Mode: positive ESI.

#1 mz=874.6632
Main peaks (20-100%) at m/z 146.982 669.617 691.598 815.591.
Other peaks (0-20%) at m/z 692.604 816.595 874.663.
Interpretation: Likely the lipid PC O-42:4 (C50H94NO7P, [M+Na]+). This ion alone may not settle the call. Observed at 23.9 min.
Annotated peaks: 146.982 = C2H5NaO4P+; 669.617 = C45H81O3+; 815.591 = C47H85NaO7P+ (loss of C3H9N); 874.663 = precursor

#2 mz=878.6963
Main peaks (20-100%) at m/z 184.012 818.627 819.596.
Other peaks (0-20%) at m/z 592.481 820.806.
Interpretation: Ion formula probably C52H97NO7P+. This scan alone may not settle the call. Observed at 23.9 min.

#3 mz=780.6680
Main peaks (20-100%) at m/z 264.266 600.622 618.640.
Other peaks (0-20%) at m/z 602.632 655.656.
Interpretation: Composition C47H90NO7+; not identified further. Observed at 24.0 min.

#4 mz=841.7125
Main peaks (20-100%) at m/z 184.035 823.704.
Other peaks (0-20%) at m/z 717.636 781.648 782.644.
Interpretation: Likely the lipid SM 44:2;O2 (C49H97N2O6P, [M+H]+). This scan alone may not settle the call. Observed at 24.1 min.
Annotated peaks: 184.035 = C4H11NO5P+; 781.648 = C47H90O6P+ (loss of C2H8N2); 823.704 = C49H96N2O5P+ (loss of H2O)

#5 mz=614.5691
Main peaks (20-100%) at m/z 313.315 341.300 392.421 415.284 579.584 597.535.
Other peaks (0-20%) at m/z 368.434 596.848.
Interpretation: Ion formula probably C37H76NO5+. Observed at 24.2 min.

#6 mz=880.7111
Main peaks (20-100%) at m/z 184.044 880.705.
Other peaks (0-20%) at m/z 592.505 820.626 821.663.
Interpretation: Composition C52H99NO7P+; not identified further. This scan alone may not settle the call. Observed at 24.2 min.

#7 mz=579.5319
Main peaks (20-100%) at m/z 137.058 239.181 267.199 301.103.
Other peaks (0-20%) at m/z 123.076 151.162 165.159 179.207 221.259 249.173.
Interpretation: Composition C37H71O4+; not identified further. This scan alone may not settle the call. Observed at 24.2 min.

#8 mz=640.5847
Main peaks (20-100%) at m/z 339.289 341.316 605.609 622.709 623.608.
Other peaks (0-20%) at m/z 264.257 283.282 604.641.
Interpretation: Composition C39H78NO5+; not identified further. Much of the strong signal is not assigned to this ion. Observed at 24.3 min.

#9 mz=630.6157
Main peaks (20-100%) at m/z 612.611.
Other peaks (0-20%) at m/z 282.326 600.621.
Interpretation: Ion formula probably C42H80NO2+. This scan alone may not settle the call. Observed at 24.3 min.

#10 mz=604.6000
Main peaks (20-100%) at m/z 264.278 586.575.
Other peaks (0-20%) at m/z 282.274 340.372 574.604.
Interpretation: Ion formula probably C40H78NO2+. Much of the strong signal is not assigned to this ion. Observed at 24.4 min.

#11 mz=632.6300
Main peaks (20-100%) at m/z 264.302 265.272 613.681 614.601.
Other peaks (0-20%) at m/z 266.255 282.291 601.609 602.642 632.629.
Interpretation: Composition C42H82NO2+; not identified further. This scan alone may not settle the call. Much of the strong signal is not assigned to this ion. Observed at 24.4 min.

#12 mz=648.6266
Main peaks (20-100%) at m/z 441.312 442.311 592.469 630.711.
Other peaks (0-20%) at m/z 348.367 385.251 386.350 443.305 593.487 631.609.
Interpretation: Composition C42H82NO3+; not identified further. This scan alone may not settle the call. Observed at 24.5 min.

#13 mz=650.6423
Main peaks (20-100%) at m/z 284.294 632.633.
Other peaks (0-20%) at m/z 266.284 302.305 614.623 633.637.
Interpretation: A weak lead: Cer 42:1;O2, C42H83NO3, [M+H]+. Observed at 24.6 min.
Annotated peaks: 266.284 = C18H36N+; 284.294 = C18H38NO+; 302.305 = C18H40NO2+; 614.623 = C42H80NO+ (loss of 2 H2O); 632.633 = C42H82NO2+ (loss of H2O)

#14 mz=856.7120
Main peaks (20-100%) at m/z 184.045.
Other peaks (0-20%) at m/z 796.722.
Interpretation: Ion formula probably C50H99NO7P+. This scan alone may not settle the call. Observed at 24.6 min.

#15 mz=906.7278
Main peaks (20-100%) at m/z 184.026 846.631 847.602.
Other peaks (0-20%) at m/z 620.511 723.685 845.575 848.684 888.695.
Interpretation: Ion formula probably C54H101NO7P+. This scan alone may not settle the call. Observed at 24.7 min.

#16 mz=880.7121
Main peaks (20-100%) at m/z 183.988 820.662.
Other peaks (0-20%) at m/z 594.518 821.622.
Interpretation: Ion formula probably C52H99NO7P+. Observed at 24.7 min.

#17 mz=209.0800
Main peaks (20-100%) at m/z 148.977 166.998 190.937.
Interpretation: Ion formula probably C11H13O4+. Much of the strong signal is not assigned to this ion. Observed at 24.8 min.

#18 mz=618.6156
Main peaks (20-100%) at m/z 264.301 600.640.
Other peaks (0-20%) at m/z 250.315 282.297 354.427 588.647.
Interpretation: Ion formula probably C41H80NO2+. This scan alone may not settle the call. Much of the strong signal is not assigned to this ion. Observed at 24.8 min.

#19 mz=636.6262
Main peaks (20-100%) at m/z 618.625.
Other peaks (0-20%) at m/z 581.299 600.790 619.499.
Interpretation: Ion formula probably C41H82NO3+. Much of the strong signal is not assigned to this ion. Observed at 24.8 min.

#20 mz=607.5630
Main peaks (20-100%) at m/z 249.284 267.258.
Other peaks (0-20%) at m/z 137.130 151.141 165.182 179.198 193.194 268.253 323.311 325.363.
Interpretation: Composition C39H75O4+; not identified further. This scan alone may not settle the call. Observed at 24.9 min.

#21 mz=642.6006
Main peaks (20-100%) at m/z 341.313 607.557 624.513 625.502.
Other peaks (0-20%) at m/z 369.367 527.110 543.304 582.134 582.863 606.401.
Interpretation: Ion formula probably C39H80NO5+. Observed at 25.0 min.

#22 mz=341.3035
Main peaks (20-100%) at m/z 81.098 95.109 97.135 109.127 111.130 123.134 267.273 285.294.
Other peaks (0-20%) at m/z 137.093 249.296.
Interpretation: Ion formula probably C21H41O3+. This scan alone may not settle the call. Much of the strong signal is not assigned to this ion. Observed at 25.0 min.

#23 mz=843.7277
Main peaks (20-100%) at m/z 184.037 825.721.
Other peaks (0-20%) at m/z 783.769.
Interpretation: Ion formula probably C49H100N2O6P+. This scan alone may not settle the call. Observed at 25.1 min.
Annotated peaks: 184.037 = C4H11NO5P+; 825.721 = C49H98N2O5P+ (loss of H2O)

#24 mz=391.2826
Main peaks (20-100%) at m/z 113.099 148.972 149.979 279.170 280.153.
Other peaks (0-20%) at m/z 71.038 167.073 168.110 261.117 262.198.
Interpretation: Composition C24H39O4+; not identified further. This scan alone may not settle the call. Much of the strong signal is not assigned to this ion. Observed at 25.2 min.

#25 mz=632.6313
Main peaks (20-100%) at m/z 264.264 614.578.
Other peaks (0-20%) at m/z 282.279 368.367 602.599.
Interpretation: Ion formula probably C42H82NO2+. Much of the strong signal is not assigned to this ion. Observed at 25.3 min.

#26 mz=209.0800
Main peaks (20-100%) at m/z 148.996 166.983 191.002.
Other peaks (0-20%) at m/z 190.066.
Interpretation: Ion formula probably C11H13O4+. Much of the strong signal is not assigned to this ion. Observed at 25.5 min.

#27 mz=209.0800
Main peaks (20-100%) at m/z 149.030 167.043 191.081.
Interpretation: Ion formula probably C11H13O4+. This scan alone may not settle the call. Much of the strong signal is not assigned to this ion. Observed at 26.0 min.

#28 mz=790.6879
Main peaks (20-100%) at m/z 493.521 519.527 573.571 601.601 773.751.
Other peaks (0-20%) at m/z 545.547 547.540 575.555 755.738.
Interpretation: Composition C49H92NO6+; not identified further. This scan alone may not settle the call. Observed at 26.0 min.

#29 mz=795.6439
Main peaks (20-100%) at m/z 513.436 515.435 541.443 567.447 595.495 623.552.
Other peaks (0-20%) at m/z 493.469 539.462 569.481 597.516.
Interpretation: Composition C49H88NaO6+; not identified further. This scan alone may not settle the call. Observed at 26.1 min.

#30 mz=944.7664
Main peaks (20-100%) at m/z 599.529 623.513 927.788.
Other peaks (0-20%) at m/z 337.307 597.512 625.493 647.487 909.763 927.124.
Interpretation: Ion formula probably C61H102NO6+. Observed at 26.4 min.

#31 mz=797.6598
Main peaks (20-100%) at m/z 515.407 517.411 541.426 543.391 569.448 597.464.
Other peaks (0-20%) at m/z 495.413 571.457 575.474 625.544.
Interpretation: Ion formula probably C49H90NaO6+. This scan alone may not settle the call. Observed at 26.6 min.

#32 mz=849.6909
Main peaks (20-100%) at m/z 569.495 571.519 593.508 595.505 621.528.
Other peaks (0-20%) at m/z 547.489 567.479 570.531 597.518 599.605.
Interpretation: Composition C53H94NaO6+; not identified further. This scan alone may not settle the call. Observed at 26.7 min.

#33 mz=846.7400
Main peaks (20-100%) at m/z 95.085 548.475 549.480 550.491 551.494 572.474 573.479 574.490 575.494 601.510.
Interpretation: Ion formula probably C53H98NO6+. What was isolated is the M+2 isotope of that ion. Observed at 26.8 min.

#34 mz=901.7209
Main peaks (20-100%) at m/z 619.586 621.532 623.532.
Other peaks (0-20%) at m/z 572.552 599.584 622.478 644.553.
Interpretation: Composition C57H98NaO6+; not identified further. This scan alone may not settle the call. Observed at 26.8 min.

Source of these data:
Source: Homo sapiens
Acquired on: LTQ Velos ETD
Material: blood plasma
Clinical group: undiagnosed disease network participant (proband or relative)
Method: LC-MS/MS lipidomics positive mode
Data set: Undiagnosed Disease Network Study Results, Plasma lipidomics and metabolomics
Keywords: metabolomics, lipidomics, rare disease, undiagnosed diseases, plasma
